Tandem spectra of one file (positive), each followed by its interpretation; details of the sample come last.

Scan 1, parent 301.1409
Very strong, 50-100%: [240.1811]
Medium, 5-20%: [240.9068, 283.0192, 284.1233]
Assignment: Composition C16H22NaO4+; not identified further. Another ion of the same compound would help confirm this. Some main peaks are unassigned, so the spectrum may be mixed. Elutes at 194 s.

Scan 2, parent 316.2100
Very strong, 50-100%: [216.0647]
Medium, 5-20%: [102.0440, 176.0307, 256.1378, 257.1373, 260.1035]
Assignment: Composition C16H30NO5+; not identified further. This scan alone may not settle the call. Some main peaks are unassigned, so the spectrum may be mixed. Elutes at 187 s.

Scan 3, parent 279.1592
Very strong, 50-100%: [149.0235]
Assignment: Likely formula C16H22O4 ([M+H]+, ion C16H23O4+). Likely class: Benzene and substituted derivatives. This scan alone may not settle the call. Elutes at 210 s.
Annotated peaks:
- 149.0235: C8H5O3+
Ranked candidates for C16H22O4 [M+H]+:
- Dibutyl phthalate, CCCCOC(=O)c1ccccc1C(=O)OCCCC 0.30
- Octyl hydrogen phthalate, CCCCCCCCOC(=O)c1ccccc1C(=O)O 0.04
- Diisobutyl phthalate, CC(C)COC(=O)c1ccccc1C(=O)OCC(C)C 0.04
- other 0.62

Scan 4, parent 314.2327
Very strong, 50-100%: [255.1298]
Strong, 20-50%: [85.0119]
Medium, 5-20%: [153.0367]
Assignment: Composition C17H32NO4+; not identified further. This scan alone may not settle the call. Some main peaks are unassigned, so the spectrum may be mixed. Elutes at 193 s.

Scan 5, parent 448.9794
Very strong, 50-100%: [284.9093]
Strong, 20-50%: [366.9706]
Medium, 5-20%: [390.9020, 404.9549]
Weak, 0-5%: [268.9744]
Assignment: Reads as inorganic or metal-containing ion. This scan alone may not settle the call. Elutes at 166 s.

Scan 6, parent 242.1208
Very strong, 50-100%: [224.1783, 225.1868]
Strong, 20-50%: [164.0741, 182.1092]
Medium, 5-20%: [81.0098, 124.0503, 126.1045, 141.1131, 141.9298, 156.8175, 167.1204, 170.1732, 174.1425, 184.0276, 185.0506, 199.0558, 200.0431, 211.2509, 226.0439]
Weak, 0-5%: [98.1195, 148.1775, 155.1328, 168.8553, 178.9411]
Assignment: Tentative composition C12H20NO2S+. This scan alone may not settle the call. Some main peaks are unassigned, so the spectrum may be mixed. Elutes at 189 s.

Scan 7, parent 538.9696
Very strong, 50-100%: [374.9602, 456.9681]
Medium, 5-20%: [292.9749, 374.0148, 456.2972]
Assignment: Reads as inorganic or metal-containing ion. This scan alone may not settle the call. Elutes at 169 s.

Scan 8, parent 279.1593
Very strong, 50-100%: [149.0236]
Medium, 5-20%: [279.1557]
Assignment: Likely formula C16H22O4 ([M+H]+, ion C16H23O4+). Likely class: Benzene and substituted derivatives. Elutes at 175 s.
Annotated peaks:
- 149.0236: C8H5O3+
Ranked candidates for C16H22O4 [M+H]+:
- Dibutyl phthalate, CCCCOC(=O)c1ccccc1C(=O)OCCCC 0.27
- Diisobutyl phthalate, CC(C)COC(=O)c1ccccc1C(=O)OCC(C)C 0.04
- Octyl hydrogen phthalate, CCCCCCCCOC(=O)c1ccccc1C(=O)O 0.04
- other 0.65

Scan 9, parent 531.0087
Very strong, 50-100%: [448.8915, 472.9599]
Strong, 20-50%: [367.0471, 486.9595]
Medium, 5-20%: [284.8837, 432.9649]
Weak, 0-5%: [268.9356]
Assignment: Reads as inorganic or metal-containing ion. Elutes at 166 s.

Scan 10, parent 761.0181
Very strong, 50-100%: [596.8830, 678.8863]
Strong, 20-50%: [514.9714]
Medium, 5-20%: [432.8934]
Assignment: Probably not a sample metabolite as such: salt cluster ion, C18H27O18Na10+. This scan alone may not settle the call. Elutes at 164 s.

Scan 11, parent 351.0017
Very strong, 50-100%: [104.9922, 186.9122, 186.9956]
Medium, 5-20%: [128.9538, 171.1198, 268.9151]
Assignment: Probably not a sample metabolite as such: salt cluster ion, C8H12O8Na5+. Elutes at 172 s.

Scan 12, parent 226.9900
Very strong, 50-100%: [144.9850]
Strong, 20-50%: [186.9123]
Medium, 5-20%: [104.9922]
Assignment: Reads as inorganic or metal-containing ion. Elutes at 168 s.

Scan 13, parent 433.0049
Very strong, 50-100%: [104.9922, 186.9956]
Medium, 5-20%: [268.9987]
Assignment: Probably not a sample metabolite as such: salt cluster ion, C10H15O10Na6+. Elutes at 161 s.

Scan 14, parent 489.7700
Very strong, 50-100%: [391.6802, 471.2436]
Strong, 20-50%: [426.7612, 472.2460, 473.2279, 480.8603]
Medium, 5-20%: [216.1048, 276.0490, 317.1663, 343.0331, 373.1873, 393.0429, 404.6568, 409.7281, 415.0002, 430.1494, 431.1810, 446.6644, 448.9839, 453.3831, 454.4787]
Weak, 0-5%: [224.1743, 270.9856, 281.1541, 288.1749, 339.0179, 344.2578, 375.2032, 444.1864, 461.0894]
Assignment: Reads as inorganic or metal-containing ion. This scan alone may not settle the call. Elutes at 191 s.

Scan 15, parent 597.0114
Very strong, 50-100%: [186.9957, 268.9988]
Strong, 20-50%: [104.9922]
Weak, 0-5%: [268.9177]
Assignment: Probably not a sample metabolite as such: salt cluster ion, C14H21O14Na8+. Elutes at 162 s.

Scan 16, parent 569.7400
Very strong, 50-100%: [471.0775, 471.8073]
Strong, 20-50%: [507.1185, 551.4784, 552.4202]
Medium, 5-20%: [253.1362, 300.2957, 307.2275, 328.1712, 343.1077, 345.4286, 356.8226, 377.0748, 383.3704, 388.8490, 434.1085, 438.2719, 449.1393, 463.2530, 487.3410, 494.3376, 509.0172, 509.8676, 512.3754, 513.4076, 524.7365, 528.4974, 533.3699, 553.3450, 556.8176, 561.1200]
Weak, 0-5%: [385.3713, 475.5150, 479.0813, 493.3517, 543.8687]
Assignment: Reads as inorganic or metal-containing ion. This scan alone may not settle the call. Elutes at 205 s.

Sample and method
Species: Homo sapiens
Mass spectrometer: LTQ Velos ETD
Material: blood plasma
Clinical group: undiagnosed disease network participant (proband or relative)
Method: LC-MS/MS lipidomics, positive mode
Data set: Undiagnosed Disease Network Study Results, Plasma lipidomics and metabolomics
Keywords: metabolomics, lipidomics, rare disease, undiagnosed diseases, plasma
